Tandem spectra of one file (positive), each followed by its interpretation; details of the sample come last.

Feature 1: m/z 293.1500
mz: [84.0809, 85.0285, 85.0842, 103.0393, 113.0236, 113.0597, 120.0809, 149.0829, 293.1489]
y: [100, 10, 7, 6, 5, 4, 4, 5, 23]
label: ["C5H10N+", "C4H5O2+", null, "C4H7O3+", "C5H5O3+", "C6H9O2+", "C8H10N+", null, "C15H21N2O4+ (precursor)"]
Best ion formula, uncertain: C15H21N2O4+. Elutes at 0.6 min.

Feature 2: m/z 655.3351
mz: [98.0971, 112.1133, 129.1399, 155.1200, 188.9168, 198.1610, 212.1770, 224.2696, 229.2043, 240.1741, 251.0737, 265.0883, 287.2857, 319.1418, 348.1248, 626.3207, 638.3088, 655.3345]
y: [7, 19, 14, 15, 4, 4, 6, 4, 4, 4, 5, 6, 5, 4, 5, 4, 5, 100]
Ion C34H47N4O9+, likely [M+H]+ of C34H46N4O9; structure open. Elutes at 0.6 min.

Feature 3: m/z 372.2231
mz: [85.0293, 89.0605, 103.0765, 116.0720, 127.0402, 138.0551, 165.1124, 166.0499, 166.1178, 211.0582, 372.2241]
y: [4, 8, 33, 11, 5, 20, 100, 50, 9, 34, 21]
Fragments with one fitting formula: 138.0551 C7H8NO2+, 89.0605 C4H9O2+. No formula scored well. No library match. Elutes at 0.6 min.

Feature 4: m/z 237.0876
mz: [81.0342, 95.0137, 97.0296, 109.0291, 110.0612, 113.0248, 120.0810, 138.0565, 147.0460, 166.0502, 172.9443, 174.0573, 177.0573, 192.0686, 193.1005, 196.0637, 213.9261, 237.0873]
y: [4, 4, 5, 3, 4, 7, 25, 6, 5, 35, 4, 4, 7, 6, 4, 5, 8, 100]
label: ["C5H5O+", "C5H3O2+", null, "C6H5O2+", null, null, "C8H10N+", null, null, "C8H8NO3+", null, null, null, null, null, null, null, "C11H13N2O4+ (precursor)"]
[M+H]+ of C11H12N2O4; best candidate, uncertain: Formylkynurenine, NC(CC(=O)c1ccccc1NC=O)C(=O)O. A better scan would help confirm this. Elutes at 0.6 min.
Chance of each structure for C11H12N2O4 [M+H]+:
0.54 Formylkynurenine, NC(CC(=O)c1ccccc1NC=O)C(=O)O
0.03 4-(2-aminophenyl)-2-formamido-4-oxobutanoic acid, Nc1ccccc1C(=O)CC(NC=O)C(=O)O
0.43 none of these

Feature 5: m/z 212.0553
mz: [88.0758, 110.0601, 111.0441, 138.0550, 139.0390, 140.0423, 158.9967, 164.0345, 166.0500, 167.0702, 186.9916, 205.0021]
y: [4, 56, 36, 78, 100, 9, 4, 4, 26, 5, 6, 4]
label: [null, "C6H8NO+", "C6H7O2+", "C7H8NO2+", "C7H7O3+", null, null, "C8H6NO3+", "C8H8NO3+", null, null, null]
[M+H]+ of C9H9NO5, probably DIMBOA, COc1ccc2c(c1)OC(O)C(=O)N2O. Elutes at 0.6 min.
Chance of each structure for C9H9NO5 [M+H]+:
0.74 DIMBOA, COc1ccc2c(c1)OC(O)C(=O)N2O
0.03 2,5-dihydroxy-7-methoxy-4H-1,4-benzoxazin-3-one, COc1cc(O)c2c(c1)OC(O)C(=O)N2
0.23 none of these

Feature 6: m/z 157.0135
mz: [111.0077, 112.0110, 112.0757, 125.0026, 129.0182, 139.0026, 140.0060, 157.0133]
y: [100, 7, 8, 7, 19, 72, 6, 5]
label: ["C5H3O3+", null, null, null, "C5H5O4+", null, null, "C6H5O5+ (precursor)"]
[M+H-H2O]+ of C6H6O6; a weak lead is Aconitic acid, O=C(O)C=C(CC(=O)O)C(=O)O or something close to it. Elutes at 0.7 min.
Chance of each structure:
0.30 Citric acid, O=C(O)CC(O)(CC(=O)O)C(=O)O as [M+H-2H2O]+
0.19 Aconitic acid, O=C(O)C=C(CC(=O)O)C(=O)O as [M+H-H2O]+
0.03 3,4-dihydroxyhexa-2,4-dienedioic acid, O=C(O)C=C(O)C(O)=CC(=O)O as [M+H-H2O]+
0.48 none of these

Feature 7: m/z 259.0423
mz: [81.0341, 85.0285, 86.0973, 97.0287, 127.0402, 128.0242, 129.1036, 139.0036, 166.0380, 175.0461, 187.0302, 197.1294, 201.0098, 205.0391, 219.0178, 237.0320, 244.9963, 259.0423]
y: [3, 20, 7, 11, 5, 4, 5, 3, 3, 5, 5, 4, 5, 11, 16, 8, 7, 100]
Fragments with one fitting formula: 97.0287 C5H5O2+, 85.0285 C4H5O2+, 81.0341 C5H5O+. No formula scored well. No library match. Elutes at 0.7 min.

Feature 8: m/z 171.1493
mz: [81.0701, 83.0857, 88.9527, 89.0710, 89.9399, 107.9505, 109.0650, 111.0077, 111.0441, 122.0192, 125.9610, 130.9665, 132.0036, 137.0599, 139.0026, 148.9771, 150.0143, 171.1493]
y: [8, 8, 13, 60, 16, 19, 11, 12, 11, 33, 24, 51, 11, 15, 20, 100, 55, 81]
Best ion formula, uncertain: C9H19N2O+. The call may need more than this one scan. Some main peaks are unassigned, so the spectrum may be mixed. Elutes at 0.7 min.

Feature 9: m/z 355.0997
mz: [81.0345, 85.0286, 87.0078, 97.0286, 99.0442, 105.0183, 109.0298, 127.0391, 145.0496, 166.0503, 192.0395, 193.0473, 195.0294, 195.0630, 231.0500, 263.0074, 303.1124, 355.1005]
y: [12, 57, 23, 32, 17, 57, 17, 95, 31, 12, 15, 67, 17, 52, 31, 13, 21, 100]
label: [null, "C4H5O2+", "C3H3O3+", "C5H5O2+", "C5H7O2+", "C3H5O4+", null, "C6H7O3+", "C6H9O4+", null, "C8H9NaO4+•", "C8H10NaO4+", "C9H7O5+", "C8H12NaO4+", "C9H11O7+", null, null, "C14H20NaO9+ (precursor)"]
Ion C14H20NaO9+, likely [M+Na]+ of C14H20O9; structure open. Elutes at 0.7 min.
Chance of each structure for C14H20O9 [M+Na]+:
0.07 Koaburaside, COc1cc(OC2OC(CO)C(O)C(O)C2O)cc(OC)c1O
0.04 Leonuriside A, COc1cc(O)cc(OC)c1OC1OC(CO)C(O)C(O)C1O
0.89 none of these

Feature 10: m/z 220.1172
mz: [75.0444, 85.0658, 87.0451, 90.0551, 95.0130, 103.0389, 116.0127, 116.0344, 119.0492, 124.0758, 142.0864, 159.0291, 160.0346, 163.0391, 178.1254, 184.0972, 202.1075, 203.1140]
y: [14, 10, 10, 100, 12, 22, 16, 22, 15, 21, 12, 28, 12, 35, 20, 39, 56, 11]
label: ["C3H7O2+", "C5H9O+", null, "C3H8NO2+", "C5H3O2+", "C4H7O3+", null, "C4H6NO3+", "C8H7O+", "C7H10NO+", "C7H12NO2+", null, null, null, null, "C9H14NO3+", "C9H16NO4+", null]
[M+H]+ of C9H17NO5; a weak lead is pantothenic acid, CC(C)(CO)C(O)C(=O)NCCC(=O)O or something close to it. Elutes at 0.7 min.
Chance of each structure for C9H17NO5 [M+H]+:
0.25 pantothenic acid, CC(C)(CO)C(O)C(=O)NCCC(=O)O
0.75 none of these

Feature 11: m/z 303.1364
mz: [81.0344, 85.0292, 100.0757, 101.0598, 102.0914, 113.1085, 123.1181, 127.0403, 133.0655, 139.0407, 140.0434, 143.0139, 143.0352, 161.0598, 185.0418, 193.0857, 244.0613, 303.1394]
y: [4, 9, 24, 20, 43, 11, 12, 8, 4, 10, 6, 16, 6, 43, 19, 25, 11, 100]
Fragments with one fitting formula: 102.0914 C5H12NO+, 101.0598 C5H9O2+, 85.0292 C4H5O2+. No formula scored well. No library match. Elutes at 0.7 min.

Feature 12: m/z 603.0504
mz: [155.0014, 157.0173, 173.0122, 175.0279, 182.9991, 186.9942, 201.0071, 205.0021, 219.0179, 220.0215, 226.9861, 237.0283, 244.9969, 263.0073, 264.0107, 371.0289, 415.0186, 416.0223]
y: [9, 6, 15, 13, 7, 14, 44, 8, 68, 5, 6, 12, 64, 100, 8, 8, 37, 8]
Tentative formulas, best first: C19H25O18P2+ (score 0.11, explains 100%); C24H21NaO15P+ (score 0.11, explains 100%). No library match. Elutes at 0.7 min.

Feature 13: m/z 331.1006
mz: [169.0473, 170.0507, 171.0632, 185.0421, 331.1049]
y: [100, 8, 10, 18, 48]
label: ["C6H10NaO4+", null, "C6H12NaO4+", "C6H10NaO5+", null]
Ion C12H20NaO9+, likely [M+Na]+ of C12H20O9; structure open. Elutes at 0.5 min.

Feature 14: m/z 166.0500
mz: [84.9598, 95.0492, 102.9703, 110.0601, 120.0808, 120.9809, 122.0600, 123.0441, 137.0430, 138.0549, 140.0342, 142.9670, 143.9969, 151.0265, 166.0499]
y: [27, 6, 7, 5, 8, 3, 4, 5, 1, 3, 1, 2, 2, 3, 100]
Best ion formula, uncertain: C8H8NO3+. May be an in-source fragment. Elutes at 0.7 min.

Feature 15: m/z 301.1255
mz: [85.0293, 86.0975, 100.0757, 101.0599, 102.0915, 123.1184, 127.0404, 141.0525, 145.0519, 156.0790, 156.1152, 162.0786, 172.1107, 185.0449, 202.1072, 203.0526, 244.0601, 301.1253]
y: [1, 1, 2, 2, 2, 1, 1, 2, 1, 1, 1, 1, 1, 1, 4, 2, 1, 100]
Fragments with one fitting formula: 102.0915 C5H12NO+, 101.0599 C5H9O2+, 85.0293 C4H5O2+. No formula scored well. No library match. Elutes at 0.6 min.

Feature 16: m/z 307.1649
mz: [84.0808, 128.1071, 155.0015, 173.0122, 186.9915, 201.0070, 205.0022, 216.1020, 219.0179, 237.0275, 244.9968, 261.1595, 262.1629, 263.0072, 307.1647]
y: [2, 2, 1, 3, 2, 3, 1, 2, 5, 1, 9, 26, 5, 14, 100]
Reads as calcium adduct ion (CaC10H27N4O4+). Elutes at 0.7 min.

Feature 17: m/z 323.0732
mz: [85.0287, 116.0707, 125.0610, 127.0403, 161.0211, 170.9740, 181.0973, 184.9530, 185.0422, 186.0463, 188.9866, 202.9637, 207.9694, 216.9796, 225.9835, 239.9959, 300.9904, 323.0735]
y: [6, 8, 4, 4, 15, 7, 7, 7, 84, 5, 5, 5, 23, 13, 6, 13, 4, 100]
label: ["C4H5O2+", null, null, null, "C7H6NaO3+", null, null, null, "C6H10NaO5+", null, null, null, null, null, null, null, null, "C13H16NaO8+ (precursor)"]
Ion C13H16NaO8+, likely [M+Na]+ of C13H16O8; structure open. Elutes at 0.7 min.

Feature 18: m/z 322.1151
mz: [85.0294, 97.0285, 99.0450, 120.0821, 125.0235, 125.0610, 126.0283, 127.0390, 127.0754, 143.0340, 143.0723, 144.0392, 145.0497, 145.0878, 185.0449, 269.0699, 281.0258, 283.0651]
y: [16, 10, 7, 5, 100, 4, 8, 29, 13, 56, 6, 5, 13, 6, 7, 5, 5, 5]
label: ["C4H5O2+", "C5H5O2+", "C5H7O2+", null, "C6H5O3+", null, null, "C6H7O3+", "C7H11O2+", "C6H7O4+", null, null, "C6H9O4+", null, "C8H9O5+", null, null, null]
Best ion formula, uncertain: C12H20NO9+. A better scan would help confirm this. Elutes at 0.6 min.
Chance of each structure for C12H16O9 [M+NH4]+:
0.12 O=C(O)c1ccc(COC2OC(CO)C(O)C(O)C2O)o1 (in silico)
0.88 none of these

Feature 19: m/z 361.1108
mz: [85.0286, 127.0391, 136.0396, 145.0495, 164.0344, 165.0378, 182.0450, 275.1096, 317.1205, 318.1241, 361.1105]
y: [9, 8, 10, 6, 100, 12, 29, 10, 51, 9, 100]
Ion C13H22NaO10+, likely [M+Na]+ of C13H22O10; structure open. Elutes at 0.7 min.

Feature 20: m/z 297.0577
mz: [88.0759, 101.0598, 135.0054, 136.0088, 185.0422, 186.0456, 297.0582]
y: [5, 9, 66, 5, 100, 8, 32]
label: [null, "C5H9O2+", "C5H4NaO3+", null, "C6H10NaO5+", null, "C11H14NaO8+ (precursor)"]
Best ion formula, uncertain: C11H14NaO8+. Elutes at 0.5 min.
Chance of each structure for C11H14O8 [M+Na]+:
0.13 O=C(OC1OC(CO)C(O)C(O)C1O)c1ccco1 (in silico)
0.03 Erigeroside, O=c1ccocc1OC1OC(CO)C(O)C(O)C1O
0.84 none of these

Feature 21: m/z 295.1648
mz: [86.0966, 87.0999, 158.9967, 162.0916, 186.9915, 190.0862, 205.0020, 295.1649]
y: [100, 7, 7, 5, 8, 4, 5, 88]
label: ["C5H12N+", null, null, "C10H12NO+", null, "C11H12NO2+", null, "C15H23N2O4+ (precursor)"]
[M+H]+ of C15H22N2O4; probably H-Leu-Tyr-OH, CC(C)CC(N)C(=O)NC(Cc1ccc(O)cc1)C(=O)O or a near isomer. Likely class: Carboxylic acids and derivatives. A better scan would help confirm this. Elutes at 0.7 min.
Chance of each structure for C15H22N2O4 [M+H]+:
0.17 H-Leu-Tyr-OH, CC(C)CC(N)C(=O)NC(Cc1ccc(O)cc1)C(=O)O
0.11 Ile-Tyr, CCC(C)C(N)C(=O)NC(Cc1ccc(O)cc1)C(=O)O
0.72 none of these

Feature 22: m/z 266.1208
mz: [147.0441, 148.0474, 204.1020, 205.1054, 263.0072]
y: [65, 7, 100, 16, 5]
label: ["C9H7O2+", null, "C12H14NO2+", null, null]
Ion C14H20NO2S+, likely [M]+ of C14H20NO2S; structure open. Elutes at 0.7 min.
Chance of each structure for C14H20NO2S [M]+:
0.24 C[S+](C)CCCNC(=O)C=Cc1ccc(O)cc1 (in silico)
0.76 none of these

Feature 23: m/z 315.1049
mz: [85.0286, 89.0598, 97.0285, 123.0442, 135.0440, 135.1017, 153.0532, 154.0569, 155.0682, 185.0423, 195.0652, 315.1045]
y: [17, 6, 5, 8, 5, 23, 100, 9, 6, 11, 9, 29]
label: ["C4H5O2+", "C4H9O2+", "C5H5O2+", "C7H7O2+", "C8H7O2+", "C6H15O3+", "C6H10NaO3+", null, "C6H12NaO3+", "C6H10NaO5+", "C10H11O4+", "C12H20NaO8+ (precursor)"]
Best ion formula, uncertain: C12H20NaO8+. A better scan would help confirm this. Elutes at 0.7 min.

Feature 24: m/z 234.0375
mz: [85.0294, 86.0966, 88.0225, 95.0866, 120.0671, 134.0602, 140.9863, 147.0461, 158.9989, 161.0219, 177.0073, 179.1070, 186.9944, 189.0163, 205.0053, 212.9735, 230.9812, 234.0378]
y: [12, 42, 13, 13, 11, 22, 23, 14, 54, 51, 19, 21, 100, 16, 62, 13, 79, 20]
Ion formula C9H9NNaO5+; adduct and structure open. This ion alone may not settle the call. Some main peaks are unassigned, so the spectrum may be mixed. Elutes at 0.7 min.

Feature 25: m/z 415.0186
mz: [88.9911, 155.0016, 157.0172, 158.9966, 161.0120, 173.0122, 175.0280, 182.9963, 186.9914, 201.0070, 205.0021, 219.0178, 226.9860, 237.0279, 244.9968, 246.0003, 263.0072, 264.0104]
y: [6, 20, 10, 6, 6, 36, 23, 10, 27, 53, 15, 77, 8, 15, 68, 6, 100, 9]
Reads as metal adduct ion. Elutes at 0.7 min.

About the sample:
Species: Zea mays with Bacillus subtilis
MS platform: Q-Exactive
Preparation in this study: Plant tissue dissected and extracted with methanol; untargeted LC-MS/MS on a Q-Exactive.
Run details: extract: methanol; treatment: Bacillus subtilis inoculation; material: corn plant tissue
Study: Corn-Bacillus Interaction V
Repository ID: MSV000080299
